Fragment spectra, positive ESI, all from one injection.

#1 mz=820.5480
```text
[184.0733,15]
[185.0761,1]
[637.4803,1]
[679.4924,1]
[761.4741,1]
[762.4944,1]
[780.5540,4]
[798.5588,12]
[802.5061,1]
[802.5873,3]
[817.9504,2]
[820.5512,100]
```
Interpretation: Tentatively the lipid PC 38:7;O (C46H78NO9P, [M+H]+). A better scan would help confirm this. Estimated probability 0.69. Elutes at 264 s.
Peak formulas, by exact mass: 761.4741 = C43H70O9P+ loss of C3H9N | 820.5512 = C46H79NO9P+ (precursor)

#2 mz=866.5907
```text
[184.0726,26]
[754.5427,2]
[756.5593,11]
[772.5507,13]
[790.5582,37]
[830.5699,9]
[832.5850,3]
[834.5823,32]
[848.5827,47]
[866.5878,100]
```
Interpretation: Best ion formula, uncertain: C48H85NO10P+. Likely class: Glycerophospholipids. Estimated probability 0.55. Elutes at 265 s.
Peak formulas, by exact mass: 772.5507 = C42H79NO9P+ loss of C6H6O | 790.5582 = C42H81NO10P+ loss of C6H4 | 830.5699 = C48H81NO8P+ loss of 2 H2O | 848.5827 = C48H83NO9P+ loss of H2O | 866.5878 = C48H85NO10P+ (precursor)

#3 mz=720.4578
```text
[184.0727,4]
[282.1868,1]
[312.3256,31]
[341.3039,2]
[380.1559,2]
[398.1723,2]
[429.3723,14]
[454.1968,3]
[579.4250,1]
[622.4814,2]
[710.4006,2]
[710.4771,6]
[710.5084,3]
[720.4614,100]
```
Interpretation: Best ion formula, uncertain: C40H67NO8P+. Estimated probability 0.53. Elutes at 266 s.
Peak formulas, by exact mass: 282.1868 = C19H24NO+ | 312.3256 = C20H42NO+ | 341.3039 = C21H41O3+ | 398.1723 = C19H29NO6P+ | 429.3723 = C29H49O2+ | 454.1968 = C22H33NO7P+ | 622.4814 = C40H64NO4+ loss of H3PO4 | 720.4614 = C40H67NO8P+ (precursor)

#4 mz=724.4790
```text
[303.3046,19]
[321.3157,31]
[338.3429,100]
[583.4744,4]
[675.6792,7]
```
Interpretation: Ranked ion formulas (unconfirmed): C43H66NO8+, score 0.09. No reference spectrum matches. Elutes at 269 s.

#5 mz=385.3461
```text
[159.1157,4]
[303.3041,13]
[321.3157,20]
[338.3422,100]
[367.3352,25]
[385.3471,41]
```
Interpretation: Best ion formula, uncertain: C27H45O+. Much of the strong signal is not assigned to this ion. Elutes at 271 s.

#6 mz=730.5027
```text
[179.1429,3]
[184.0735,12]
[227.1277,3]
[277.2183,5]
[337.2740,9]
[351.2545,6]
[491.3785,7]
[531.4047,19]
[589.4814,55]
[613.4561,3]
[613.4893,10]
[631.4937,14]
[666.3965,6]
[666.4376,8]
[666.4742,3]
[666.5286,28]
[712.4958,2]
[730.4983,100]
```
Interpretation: Best ion formula, uncertain: C39H73NO9P+. Likely class: Glycerophospholipids. Estimated probability 0.89. Elutes at 276 s.
Peak formulas, by exact mass: 179.1429 = C12H19O+ | 227.1277 = C12H19O4+ | 337.2740 = C21H37O3+ | 351.2545 = C21H35O4+ | 531.4047 = C33H55O5+ | 589.4814 = C37H65O5+ | 631.4937 = C39H67O6+ loss of H6NO3P | 666.4742 = C34H69NO9P+ loss of C5H4 | 730.4983 = C39H73NO9P+ (precursor)

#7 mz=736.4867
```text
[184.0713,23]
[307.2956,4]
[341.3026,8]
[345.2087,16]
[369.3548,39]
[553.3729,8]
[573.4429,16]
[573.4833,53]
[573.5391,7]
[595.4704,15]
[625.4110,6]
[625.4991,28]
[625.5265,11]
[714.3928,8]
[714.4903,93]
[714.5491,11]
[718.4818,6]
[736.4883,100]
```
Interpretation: Best ion formula, uncertain: C39H72NNaO8P+. Elutes at 279 s.

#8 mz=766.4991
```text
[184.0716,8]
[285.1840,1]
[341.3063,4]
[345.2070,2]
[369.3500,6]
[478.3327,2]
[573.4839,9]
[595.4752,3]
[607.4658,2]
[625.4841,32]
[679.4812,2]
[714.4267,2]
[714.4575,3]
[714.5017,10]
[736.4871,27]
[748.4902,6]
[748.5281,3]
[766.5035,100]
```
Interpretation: Neutral losses: H2O to 748.4902, C2H8NO4P to 625.4841. No formula scored well. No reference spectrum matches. Elutes at 279 s.

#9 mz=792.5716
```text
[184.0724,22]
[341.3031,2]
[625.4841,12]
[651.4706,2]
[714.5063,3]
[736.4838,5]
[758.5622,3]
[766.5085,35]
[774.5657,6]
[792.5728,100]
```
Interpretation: Best ion formula, uncertain: C42H83NO10P+. Likely class: Glycerophospholipids. Estimated probability 0.84. Elutes at 279 s.
Peak formulas, by exact mass: 714.5063 = C39H73NO8P+ loss of C3H10O2 | 774.5657 = C42H81NO9P+ loss of H2O | 792.5728 = C42H83NO10P+ (precursor)

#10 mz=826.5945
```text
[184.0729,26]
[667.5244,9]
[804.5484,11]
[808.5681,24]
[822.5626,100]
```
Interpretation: Best ion formula, uncertain: C46H85NO9P+. Elutes at 280 s.

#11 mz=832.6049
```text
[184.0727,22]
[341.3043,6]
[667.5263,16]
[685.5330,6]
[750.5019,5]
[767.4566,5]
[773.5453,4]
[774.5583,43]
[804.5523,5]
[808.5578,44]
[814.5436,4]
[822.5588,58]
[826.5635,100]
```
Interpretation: Best ion formula, uncertain: C45H87NO10P+. Elutes at 280 s.

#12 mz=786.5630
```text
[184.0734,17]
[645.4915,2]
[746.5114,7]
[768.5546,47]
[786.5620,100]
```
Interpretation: Best ion formula, uncertain: C43H81NO9P+. Elutes at 283 s.
Peak formulas, by exact mass: 768.5546 = C43H79NO8P+ loss of H2O | 786.5620 = C43H81NO9P+ (precursor)

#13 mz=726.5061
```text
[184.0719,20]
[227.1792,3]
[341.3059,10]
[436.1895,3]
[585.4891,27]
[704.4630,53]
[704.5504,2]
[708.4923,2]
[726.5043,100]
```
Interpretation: The ion is C40H73NO8P+. Elutes at 292 s.

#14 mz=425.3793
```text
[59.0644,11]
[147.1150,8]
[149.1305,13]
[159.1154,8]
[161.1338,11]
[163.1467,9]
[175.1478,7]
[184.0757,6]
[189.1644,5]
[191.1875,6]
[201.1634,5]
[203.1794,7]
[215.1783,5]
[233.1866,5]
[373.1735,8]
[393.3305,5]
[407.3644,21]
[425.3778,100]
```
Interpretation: No formula scored well. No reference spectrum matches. Elutes at 294 s.

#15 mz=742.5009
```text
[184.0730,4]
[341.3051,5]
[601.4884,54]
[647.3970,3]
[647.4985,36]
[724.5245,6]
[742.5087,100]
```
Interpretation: Ranked ion formulas (unconfirmed): C40H73NO9P+, score 0.57. Top candidate: [M+H]+ of C40H72NO9P. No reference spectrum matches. Elutes at 295 s.

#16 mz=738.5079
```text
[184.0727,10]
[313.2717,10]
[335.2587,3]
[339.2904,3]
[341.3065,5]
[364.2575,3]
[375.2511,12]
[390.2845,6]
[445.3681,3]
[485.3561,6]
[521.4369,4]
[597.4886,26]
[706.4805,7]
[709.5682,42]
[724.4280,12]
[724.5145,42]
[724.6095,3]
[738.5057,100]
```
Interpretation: Best ion formula, uncertain: C41H73NO8P+. Elutes at 302 s.

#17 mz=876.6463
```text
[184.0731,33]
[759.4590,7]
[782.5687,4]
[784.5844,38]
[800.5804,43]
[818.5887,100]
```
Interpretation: Best ion formula, uncertain: C51H91NO8P+. Elutes at 308 s.

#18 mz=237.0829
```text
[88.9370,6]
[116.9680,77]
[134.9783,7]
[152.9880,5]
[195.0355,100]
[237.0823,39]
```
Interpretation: Likely calcium adduct ion: CaC8H21O3S+. Estimated probability 0.93. Elutes at 309 s.

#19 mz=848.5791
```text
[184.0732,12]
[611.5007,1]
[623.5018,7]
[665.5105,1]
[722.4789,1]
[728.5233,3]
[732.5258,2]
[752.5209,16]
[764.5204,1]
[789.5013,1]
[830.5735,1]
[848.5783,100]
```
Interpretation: Likely formula C48H82NO9P ([M+H]+, ion C48H83NO9P+). Likely class: Glycerophospholipids. Estimated probability 0.72. Elutes at 310 s.
Peak formulas, by exact mass: 722.4789 = C40H69NO8P+ | 732.5258 = C47H73O4P+• | 752.5209 = C42H75NO8P+ loss of C6H8O | 764.5204 = C43H75NO8P+ loss of C5H8O | 830.5735 = C48H81NO8P+ loss of H2O | 848.5783 = C48H83NO9P+ (precursor)

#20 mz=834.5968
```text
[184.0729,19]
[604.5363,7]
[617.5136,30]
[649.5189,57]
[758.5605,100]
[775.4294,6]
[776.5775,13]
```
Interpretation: Likely the lipid PC 40:6 (C48H84NO8P, [M+H]+). Estimated probability 0.71. Elutes at 313 s.
Peak formulas, by exact mass: 617.5136 = C39H69O5+

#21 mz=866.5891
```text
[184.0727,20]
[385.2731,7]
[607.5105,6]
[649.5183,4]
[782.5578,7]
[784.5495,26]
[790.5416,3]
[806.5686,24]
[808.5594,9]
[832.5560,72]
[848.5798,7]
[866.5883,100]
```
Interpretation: Best ion formula, uncertain: C48H85NO10P+. Likely class: Glycerophospholipids. Estimated probability 0.78. Elutes at 326 s.
Peak formulas, by exact mass: 607.5105 = C41H67O3+ | 784.5495 = C43H79NO9P+ loss of C5H6O | 790.5416 = C45H77NO8P+ loss of C3H8O2 | 806.5686 = C46H81NO8P+ loss of C2H4O2 | 808.5594 = C46H81O9P+• | 848.5798 = C48H83NO9P+ loss of H2O | 866.5883 = C48H85NO10P+ (precursor)

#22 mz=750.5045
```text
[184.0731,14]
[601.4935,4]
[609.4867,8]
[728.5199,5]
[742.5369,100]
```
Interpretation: The ion is C40H74NNaO8P+. This ion alone may not settle the call. Much of the strong signal is not assigned to this ion. Elutes at 333 s.

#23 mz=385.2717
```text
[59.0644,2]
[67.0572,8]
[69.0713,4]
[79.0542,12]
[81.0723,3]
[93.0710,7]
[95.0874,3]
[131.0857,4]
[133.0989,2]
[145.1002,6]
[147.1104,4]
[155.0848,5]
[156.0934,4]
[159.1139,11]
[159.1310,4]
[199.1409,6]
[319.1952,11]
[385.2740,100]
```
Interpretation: Fragments with one fitting formula: 155.0848 C12H11+, 131.0857 C10H11+, 79.0542 C6H7+. No formula scored well. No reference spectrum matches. Elutes at 334 s.

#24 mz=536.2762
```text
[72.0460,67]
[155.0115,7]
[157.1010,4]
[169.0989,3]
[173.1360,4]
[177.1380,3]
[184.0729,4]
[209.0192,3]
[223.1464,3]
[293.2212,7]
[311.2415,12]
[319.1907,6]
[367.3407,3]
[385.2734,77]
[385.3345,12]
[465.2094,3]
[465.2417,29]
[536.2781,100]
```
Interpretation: Best ion formula, uncertain: C28H43NO7P+. Estimated probability 0.68. Elutes at 334 s.
Peak formulas, by exact mass: 157.1010 = C12H13+ | 169.0989 = C6H18O3P+ | 223.1464 = C10H24O3P+ | 319.1907 = C19H27O4+ | 385.2734 = C25H37O3+ | 385.3345 = C26H43NO+• | 465.2417 = C25H38O6P+ loss of C3H5NO | 536.2781 = C28H43NO7P+ (precursor)

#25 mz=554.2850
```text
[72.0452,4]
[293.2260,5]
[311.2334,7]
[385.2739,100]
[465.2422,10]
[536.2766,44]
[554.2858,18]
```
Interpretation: Neutral losses: H2O to 536.2766. Ranked ion formulas (unconfirmed): C25H45N3NaO7S+, score 0.35. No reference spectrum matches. Elutes at 335 s.

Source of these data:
Organism: Rattus norvegicus
Study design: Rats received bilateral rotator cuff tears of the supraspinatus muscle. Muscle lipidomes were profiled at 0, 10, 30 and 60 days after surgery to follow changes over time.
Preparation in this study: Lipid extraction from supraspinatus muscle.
Health: rotator cuff tear
Setting: left shoulder
Material: supraspinatus muscle
Time: 0 days after surgery
Study: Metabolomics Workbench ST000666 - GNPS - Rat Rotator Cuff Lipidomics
